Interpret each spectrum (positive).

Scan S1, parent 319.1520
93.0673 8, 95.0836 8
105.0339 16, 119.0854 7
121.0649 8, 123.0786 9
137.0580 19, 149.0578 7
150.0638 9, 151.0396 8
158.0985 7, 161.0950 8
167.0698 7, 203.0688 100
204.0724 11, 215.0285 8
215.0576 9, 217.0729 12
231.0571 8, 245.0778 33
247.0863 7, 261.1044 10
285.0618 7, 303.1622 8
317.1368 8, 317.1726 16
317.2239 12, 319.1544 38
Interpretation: Ion formula probably C16H24NaO5+. (p = 0.55). tR 4.3 min.
Peaks:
- m/z 319.1544 precursor
- m/z 245.0778 C12H14NaO4+ (C4H10O lost)
- m/z 203.0688 C10H12NaO3+ (C6H12O2 lost)
- m/z 151.0396 C8H7O3+ (C8H17NaO2 lost)
- m/z 149.0578 C7H10NaO2+ (C9H14O3 lost)
- m/z 123.0786 C6H12NaO+ (C10H12O4 lost)
- m/z 121.0649 C8H9O+ (C8H15NaO4 lost)
- m/z 119.0854 C9H11+
- m/z 105.0339 C7H5O+

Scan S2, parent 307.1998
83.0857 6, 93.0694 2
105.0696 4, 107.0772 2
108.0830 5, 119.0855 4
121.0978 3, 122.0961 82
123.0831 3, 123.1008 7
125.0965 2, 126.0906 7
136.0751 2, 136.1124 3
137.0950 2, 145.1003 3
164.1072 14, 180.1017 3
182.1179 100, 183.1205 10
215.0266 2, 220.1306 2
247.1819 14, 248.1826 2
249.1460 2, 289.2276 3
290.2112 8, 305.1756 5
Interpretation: Ion formula probably C17H27N2O3+. (p = 0.51). tR 4.3 min.
Peaks:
- m/z 247.1819 C15H23N2O+ (C2H4O2 lost)
- m/z 182.1179 C10H16NO2+ (C7H11NO lost)
- m/z 164.1072 C10H14NO+ (C7H13NO2 lost)
- m/z 126.0906 C7H12NO+ (C10H15NO2 lost)
- m/z 122.0961 C8H12N+ (C9H15NO3 lost)
- m/z 119.0855 C9H11+ (C8H16N2O3 lost)
- m/z 83.0857 C6H11+

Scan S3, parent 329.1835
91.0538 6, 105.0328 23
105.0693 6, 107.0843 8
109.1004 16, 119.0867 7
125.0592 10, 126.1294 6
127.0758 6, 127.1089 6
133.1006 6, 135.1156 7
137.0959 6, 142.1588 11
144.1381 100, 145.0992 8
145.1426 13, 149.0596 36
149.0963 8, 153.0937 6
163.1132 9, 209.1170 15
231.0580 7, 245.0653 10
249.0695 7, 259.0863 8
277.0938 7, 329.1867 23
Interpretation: Ion formula probably C17H26N2NaO3+. A better scan would help confirm this. (p = 0.77). tR 4.4 min.
Peaks:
- m/z 329.1867 precursor
- m/z 163.1132 C11H15O+ (C6H11N2NaO2 lost)
- m/z 149.0963 C10H13O+ (C7H13N2NaO2 lost)
- m/z 149.0596 C9H9O2+ (C8H17N2NaO lost)
- m/z 144.1381 C8H18NO+ (C9H8NNaO2 lost)
- m/z 142.1588 C9H20N+ (C8H6NNaO3 lost)
- m/z 137.0959 C9H13O+ (C8H13N2NaO2 lost)
- m/z 127.0758 C7H11O2+
- m/z 126.1294 C8H16N+
- m/z 119.0867 C9H11+
- m/z 91.0538 C7H7+

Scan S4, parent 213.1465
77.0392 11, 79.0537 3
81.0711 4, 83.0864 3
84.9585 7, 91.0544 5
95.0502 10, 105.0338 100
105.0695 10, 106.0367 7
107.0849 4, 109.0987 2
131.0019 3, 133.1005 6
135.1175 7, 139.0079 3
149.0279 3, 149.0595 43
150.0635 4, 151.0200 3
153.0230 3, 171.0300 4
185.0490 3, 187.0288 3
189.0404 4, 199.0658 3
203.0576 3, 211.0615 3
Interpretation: Ion formula probably C12H21O3+. A better scan would help confirm this. (p = 0.74). tR 4.4 min.
Peaks:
- m/z 135.1175 C10H15+ (C2H6O3 lost)
- m/z 133.1005 C10H13+ (C2H8O3 lost)
- m/z 105.0695 C8H9+ (C4H12O3 lost)
- m/z 105.0338 C7H5O+ (C5H16O2 lost)
- m/z 95.0502 C6H7O+ (C6H14O2 lost)
- m/z 91.0544 C7H7+ (C5H14O3 lost)
- m/z 77.0392 C6H5+ (C6H16O3 lost)

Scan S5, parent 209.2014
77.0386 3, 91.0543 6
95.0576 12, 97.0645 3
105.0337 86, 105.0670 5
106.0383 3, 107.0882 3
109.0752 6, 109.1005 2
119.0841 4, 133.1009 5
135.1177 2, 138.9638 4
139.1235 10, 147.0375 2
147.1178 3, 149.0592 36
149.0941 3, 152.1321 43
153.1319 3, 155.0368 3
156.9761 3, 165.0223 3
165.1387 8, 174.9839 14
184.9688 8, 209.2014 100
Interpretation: C13H25N2+; most likely C13H24N2 as [M+H]+. No structure assigned. Much of the strong signal is not assigned to this ion. tR 4.4 min.

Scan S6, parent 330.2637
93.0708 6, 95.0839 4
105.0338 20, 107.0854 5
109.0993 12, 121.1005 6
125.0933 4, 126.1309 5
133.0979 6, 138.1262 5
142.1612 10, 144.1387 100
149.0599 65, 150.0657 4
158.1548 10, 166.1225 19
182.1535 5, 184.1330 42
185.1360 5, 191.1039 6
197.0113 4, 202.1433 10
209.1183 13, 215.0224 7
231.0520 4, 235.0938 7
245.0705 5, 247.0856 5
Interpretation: Ion formula probably C18H36NO4+. (p = 0.50). tR 4.4 min.
Peaks:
- m/z 202.1433 C10H20NO3+ (C8H16O lost)
- m/z 184.1330 C10H18NO2+ (C8H18O2 lost)
- m/z 182.1535 C11H20NO+ (C7H16O3 lost)
- m/z 166.1225 C10H16NO+ (C8H20O3 lost)
- m/z 158.1548 C9H20NO+ (C9H16O3 lost)
- m/z 149.0599 C9H9O2+ (C9H27NO2 lost)
- m/z 144.1387 C8H18NO+ (C10H18O3 lost)
- m/z 138.1262 C9H16N+ (C9H20O4 lost)
- m/z 121.1005 C9H13+
- m/z 107.0854 C8H11+
- m/z 105.0338 C7H5O+
- m/z 95.0839 C7H11+
- m/z 93.0708 C7H9+

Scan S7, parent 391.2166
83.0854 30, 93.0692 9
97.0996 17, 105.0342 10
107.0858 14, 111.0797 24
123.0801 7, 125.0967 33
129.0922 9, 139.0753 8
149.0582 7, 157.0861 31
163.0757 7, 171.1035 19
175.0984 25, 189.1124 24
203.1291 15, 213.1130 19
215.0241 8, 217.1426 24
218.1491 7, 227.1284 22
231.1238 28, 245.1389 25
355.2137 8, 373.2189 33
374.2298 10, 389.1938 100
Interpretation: Fragments with one fitting formula: 97.0996 C7H13+, 83.0854 C6H11+. No formula scored well. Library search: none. tR 4.4 min.

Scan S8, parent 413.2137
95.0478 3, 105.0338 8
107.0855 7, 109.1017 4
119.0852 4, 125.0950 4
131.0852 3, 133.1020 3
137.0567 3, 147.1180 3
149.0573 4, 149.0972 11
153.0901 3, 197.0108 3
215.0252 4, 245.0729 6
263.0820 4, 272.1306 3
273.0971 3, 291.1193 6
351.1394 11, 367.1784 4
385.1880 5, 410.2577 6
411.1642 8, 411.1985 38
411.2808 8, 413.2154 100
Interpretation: Ion formula probably C19H34NaO8+. Another ion of the same compound would help confirm this. tR 4.4 min.

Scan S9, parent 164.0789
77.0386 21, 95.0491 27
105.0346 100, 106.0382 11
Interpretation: The ion is C10H11O2+. What was isolated is the M+1 isotope of that ion. (p = 0.96). tR 4.5 min.

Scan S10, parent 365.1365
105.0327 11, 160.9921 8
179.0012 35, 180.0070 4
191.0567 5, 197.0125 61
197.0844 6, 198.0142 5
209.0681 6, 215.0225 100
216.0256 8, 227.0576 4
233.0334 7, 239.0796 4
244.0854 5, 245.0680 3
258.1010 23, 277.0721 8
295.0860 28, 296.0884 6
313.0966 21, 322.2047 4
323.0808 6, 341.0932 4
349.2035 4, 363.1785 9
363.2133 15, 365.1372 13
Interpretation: The ion is C20H22NaO5+. Another ion of the same compound would help confirm this. Much of the strong signal is not assigned to this ion. tR 4.6 min.

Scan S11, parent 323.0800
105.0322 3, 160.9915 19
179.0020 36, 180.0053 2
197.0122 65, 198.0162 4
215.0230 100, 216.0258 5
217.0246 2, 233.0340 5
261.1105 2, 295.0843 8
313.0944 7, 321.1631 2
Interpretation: Likely metal adduct ion. (p = 0.58). tR 4.6 min.

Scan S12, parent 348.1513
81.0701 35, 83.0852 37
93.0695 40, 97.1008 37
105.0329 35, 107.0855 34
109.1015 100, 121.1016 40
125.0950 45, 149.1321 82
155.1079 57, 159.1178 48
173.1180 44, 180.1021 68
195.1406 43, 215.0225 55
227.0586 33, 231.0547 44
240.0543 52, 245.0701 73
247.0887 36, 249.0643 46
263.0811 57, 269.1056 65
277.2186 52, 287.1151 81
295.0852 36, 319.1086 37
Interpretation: Fragments with one fitting formula: 97.1008 C7H13+, 83.0852 C6H11+. No formula scored well. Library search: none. tR 4.6 min.

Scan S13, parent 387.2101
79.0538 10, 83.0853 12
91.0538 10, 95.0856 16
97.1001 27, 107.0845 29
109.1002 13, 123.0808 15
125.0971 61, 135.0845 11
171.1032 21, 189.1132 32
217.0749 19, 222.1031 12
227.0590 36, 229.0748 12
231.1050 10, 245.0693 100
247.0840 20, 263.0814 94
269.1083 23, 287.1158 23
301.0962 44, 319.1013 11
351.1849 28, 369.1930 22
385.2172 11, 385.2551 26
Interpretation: Fragments with one fitting formula: 97.1001 C7H13+, 83.0853 C6H11+. No formula scored well. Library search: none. tR 4.7 min.

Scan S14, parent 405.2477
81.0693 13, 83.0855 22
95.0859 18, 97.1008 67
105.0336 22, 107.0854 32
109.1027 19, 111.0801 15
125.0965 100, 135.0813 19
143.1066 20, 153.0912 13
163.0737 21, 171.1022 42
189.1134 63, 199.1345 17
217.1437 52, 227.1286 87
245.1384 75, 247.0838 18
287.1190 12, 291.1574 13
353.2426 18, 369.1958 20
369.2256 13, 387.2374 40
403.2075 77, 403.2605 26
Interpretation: Ion formula probably C20H37O8+. tR 4.7 min.
Peaks:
- m/z 387.2374 C20H35O7+ (H2O lost)
- m/z 369.2256 C20H33O6+ (2 H2O lost)
- m/z 291.1574 C17H23O4+ (C3H14O4 lost)
- m/z 247.0838 C10H15O7+ (C10H22O lost)
- m/z 245.1384 C12H21O5+ (C8H16O3 lost)
- m/z 227.1286 C12H19O4+ (C8H18O4 lost)
- m/z 217.1437 C11H21O4+ (C9H16O4 lost)
- m/z 199.1345 C11H19O3+
- m/z 189.1134 C9H17O4+
- m/z 171.1022 C9H15O3+
- m/z 163.0737 C10H11O2+
- m/z 153.0912 C9H13O2+
- m/z 143.1066 C8H15O2+
- m/z 135.0813 C9H11O+
- m/z 125.0965 C8H13O+
- m/z 111.0801 C7H11O+
- m/z 109.1027 C8H13+
- m/z 107.0854 C8H11+
- m/z 105.0336 C7H5O+
- m/z 97.1008 C7H13+
- m/z 95.0859 C7H11+
- m/z 83.0855 C6H11+
- m/z 81.0693 C6H9+

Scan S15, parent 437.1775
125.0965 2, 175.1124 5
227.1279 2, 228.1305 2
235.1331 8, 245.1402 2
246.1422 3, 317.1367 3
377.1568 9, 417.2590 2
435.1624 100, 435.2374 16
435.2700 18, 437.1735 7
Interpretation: C20H30NaO9+; most likely C20H30O9 as [M+Na]+. No structure assigned. tR 4.8 min.

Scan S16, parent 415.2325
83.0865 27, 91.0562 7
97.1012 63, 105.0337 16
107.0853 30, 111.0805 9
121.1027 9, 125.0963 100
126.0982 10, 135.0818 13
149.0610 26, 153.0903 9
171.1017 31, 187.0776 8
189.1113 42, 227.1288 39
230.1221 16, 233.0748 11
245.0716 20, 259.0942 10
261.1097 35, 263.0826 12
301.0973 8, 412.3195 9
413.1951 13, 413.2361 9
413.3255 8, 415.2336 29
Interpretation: Ion formula probably C21H35O8+. (p = 0.76). tR 4.8 min.
Peaks:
- m/z 415.2336 precursor
- m/z 227.1288 C12H19O4+ (C9H16O4 lost)
- m/z 189.1113 C9H17O4+
- m/z 187.0776 C12H11O2+
- m/z 171.1017 C9H15O3+
- m/z 153.0903 C9H13O2+
- m/z 149.0610 C9H9O2+
- m/z 135.0818 C9H11O+
- m/z 125.0963 C8H13O+
- m/z 121.1027 C9H13+
- m/z 111.0805 C7H11O+
- m/z 107.0853 C8H11+
- m/z 105.0337 C7H5O+
- m/z 97.1012 C7H13+
- m/z 91.0562 C7H7+
- m/z 83.0865 C6H11+

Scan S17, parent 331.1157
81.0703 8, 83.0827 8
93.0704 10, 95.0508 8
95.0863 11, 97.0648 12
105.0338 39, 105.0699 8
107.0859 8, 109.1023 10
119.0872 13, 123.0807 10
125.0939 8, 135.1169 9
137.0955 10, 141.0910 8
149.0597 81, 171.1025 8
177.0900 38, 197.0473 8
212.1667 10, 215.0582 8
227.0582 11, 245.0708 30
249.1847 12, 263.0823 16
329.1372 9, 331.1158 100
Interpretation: Ion formula probably C18H19O6+. A better scan would help confirm this. (p = 0.78). tR 4.8 min.
Peaks:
- m/z 331.1158 precursor
- m/z 177.0900 C11H13O2+ (C7H6O4 lost)
- m/z 149.0597 C9H9O2+ (C9H10O4 lost)
- m/z 141.0910 C8H13O2+ (C10H6O4 lost)
- m/z 137.0955 C9H13O+ (C9H6O5 lost)
- m/z 135.1169 C10H15+ (C8H4O6 lost)
- m/z 123.0807 C8H11O+
- m/z 119.0872 C9H11+
- m/z 109.1023 C8H13+
- m/z 107.0859 C8H11+
- m/z 105.0699 C8H9+
- m/z 105.0338 C7H5O+
- m/z 97.0648 C6H9O+
- m/z 95.0863 C7H11+
- m/z 95.0508 C6H7O+
- m/z 93.0704 C7H9+
- m/z 81.0703 C6H9+

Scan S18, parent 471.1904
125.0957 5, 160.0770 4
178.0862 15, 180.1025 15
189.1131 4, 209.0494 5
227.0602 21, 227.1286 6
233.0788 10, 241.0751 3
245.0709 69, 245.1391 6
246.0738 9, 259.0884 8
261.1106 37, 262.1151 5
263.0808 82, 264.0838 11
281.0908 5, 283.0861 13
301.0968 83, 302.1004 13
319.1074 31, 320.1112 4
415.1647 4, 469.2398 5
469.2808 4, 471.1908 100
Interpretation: Candidate ion formulas, none certain: C21H32N2O8P+ (score 0.18, explains 100%); C28H27N2O5+ (score 0.14, explains 97%); C23H27N4O7+ (score 0.08, explains 100%). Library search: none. tR 4.8 min.

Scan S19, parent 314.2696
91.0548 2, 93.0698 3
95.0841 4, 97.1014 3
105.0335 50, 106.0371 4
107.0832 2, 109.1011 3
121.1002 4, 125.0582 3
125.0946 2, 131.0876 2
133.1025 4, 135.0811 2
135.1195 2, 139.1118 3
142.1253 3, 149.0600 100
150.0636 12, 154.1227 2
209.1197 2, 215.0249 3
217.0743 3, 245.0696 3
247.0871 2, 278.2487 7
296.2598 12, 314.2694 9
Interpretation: The ion is C18H36NO3+. tR 4.9 min.

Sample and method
Sample origin: Homo sapiens
Instrument: impact
Method: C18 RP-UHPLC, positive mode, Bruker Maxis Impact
Material: Urine
Dataset: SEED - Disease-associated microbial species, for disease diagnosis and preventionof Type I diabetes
